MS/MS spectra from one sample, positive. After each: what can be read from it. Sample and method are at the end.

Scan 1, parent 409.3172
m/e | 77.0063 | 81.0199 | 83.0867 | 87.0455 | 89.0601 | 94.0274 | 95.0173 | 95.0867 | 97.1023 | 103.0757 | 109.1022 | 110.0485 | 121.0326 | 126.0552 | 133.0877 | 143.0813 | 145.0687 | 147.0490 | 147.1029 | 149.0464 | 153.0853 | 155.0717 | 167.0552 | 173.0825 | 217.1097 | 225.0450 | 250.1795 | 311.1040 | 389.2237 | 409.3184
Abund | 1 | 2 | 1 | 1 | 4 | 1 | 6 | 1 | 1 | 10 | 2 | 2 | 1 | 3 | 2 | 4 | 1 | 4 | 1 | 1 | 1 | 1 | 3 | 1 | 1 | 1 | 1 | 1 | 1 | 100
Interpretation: The ion is C25H42N2NaO+. This ion alone may not settle the call. Observed at 8.2 min.

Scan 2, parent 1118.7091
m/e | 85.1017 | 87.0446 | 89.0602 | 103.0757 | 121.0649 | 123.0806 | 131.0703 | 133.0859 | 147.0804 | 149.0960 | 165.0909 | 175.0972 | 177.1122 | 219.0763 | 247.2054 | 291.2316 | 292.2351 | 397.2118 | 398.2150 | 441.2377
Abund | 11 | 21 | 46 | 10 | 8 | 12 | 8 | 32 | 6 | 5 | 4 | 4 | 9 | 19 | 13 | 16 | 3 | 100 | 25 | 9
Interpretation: Low-mass fragments fit 89.0602 C4H9O2+, 87.0446 C4H7O2+, 85.1017 C6H13+. Observed at 8.7 min.

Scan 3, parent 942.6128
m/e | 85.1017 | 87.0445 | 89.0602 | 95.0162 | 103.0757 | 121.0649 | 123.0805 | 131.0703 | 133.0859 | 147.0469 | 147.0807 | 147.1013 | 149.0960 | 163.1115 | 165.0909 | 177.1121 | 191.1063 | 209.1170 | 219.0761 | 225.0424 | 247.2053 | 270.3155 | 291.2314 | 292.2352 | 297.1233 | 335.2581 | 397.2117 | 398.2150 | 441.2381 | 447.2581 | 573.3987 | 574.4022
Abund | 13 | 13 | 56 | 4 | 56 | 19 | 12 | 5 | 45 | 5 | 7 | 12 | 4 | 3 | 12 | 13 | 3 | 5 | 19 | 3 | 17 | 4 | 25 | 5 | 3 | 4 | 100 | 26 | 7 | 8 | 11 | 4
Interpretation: Low-mass fragments fit 89.0602 C4H9O2+, 87.0445 C4H7O2+, 85.1017 C6H13+. Observed at 8.9 min.

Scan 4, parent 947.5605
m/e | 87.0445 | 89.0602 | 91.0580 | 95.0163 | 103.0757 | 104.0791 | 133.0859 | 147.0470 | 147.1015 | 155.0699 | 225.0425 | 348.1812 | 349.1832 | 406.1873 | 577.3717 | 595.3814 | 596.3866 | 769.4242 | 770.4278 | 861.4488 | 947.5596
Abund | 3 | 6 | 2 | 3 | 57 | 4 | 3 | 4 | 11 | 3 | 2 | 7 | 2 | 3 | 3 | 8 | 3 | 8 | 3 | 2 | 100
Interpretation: Low-mass fragments fit 89.0602 C4H9O2+, 87.0445 C4H7O2+. Observed at 8.9 min.

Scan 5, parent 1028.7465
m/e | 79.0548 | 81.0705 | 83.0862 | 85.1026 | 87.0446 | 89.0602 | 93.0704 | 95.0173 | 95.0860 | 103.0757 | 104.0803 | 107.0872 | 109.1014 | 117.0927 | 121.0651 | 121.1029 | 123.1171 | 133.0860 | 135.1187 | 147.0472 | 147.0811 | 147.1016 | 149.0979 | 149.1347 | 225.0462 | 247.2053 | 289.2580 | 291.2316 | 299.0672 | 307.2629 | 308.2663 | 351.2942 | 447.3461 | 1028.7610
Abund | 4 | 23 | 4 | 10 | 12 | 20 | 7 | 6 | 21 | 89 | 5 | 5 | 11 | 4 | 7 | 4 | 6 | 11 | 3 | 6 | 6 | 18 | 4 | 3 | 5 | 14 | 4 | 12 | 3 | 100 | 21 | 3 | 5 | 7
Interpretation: Low-mass fragments fit 107.0872 C8H11+, 89.0602 C4H9O2+, 87.0446 C4H7O2+, 85.1026 C6H13+. Observed at 10.1 min.

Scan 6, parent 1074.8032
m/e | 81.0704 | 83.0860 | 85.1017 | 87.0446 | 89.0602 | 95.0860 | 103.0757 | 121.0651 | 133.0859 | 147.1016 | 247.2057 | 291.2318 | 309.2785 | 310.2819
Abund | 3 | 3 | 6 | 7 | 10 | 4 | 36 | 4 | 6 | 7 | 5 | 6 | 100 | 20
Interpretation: Low-mass fragments fit 89.0602 C4H9O2+, 87.0446 C4H7O2+, 85.1017 C6H13+. Observed at 10.5 min.

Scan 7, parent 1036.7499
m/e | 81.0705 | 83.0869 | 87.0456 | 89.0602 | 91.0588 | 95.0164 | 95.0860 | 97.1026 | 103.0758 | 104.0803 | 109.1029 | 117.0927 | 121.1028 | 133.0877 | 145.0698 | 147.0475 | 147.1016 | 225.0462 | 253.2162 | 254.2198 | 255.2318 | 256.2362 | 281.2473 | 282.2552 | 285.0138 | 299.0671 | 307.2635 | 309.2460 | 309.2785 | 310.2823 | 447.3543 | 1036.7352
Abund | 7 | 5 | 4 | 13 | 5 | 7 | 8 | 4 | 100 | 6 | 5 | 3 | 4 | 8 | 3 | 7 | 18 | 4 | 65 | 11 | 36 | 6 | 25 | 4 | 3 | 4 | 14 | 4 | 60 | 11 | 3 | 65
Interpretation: Low-mass fragments fit 89.0602 C4H9O2+, 83.0869 C6H11+. Observed at 10.5 min.

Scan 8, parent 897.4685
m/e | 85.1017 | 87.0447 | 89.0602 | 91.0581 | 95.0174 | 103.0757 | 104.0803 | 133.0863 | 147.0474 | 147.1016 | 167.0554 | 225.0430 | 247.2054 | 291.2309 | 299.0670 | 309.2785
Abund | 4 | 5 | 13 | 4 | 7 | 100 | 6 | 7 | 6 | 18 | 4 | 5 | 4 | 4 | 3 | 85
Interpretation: Low-mass fragments fit 89.0602 C4H9O2+, 87.0447 C4H7O2+. Observed at 10.7 min.

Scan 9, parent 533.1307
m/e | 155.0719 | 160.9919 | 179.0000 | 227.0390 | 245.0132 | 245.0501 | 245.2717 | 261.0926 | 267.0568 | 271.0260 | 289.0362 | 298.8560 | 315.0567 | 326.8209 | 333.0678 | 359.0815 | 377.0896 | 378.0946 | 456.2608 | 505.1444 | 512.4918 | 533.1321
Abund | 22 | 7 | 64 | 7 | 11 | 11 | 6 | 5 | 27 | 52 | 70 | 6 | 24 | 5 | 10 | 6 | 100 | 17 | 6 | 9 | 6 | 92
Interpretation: Tentative formulas, best first: C22H29O13S+ (86% of fragment height). Observed at 11.2 min.

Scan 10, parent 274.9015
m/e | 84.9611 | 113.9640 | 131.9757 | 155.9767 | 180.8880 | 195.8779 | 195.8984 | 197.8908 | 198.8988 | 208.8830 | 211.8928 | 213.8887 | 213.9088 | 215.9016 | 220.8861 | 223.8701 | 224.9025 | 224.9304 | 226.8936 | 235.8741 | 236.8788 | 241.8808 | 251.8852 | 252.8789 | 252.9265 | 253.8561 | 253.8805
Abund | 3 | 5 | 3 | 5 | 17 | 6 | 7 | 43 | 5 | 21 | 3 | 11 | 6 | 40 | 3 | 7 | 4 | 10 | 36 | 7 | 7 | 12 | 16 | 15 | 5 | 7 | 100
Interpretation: Reads as inorganic or metal-containing ion. Observed at 11.2 min.

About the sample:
Source: Homo sapiens
MS platform: Q Exactive
Study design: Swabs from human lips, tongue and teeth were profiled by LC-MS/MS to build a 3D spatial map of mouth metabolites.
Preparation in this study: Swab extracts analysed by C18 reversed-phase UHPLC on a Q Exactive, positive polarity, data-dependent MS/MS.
Method: C18 RP-UHPLC, Q Exactive, positive mode
Material: mouth swab
Dataset: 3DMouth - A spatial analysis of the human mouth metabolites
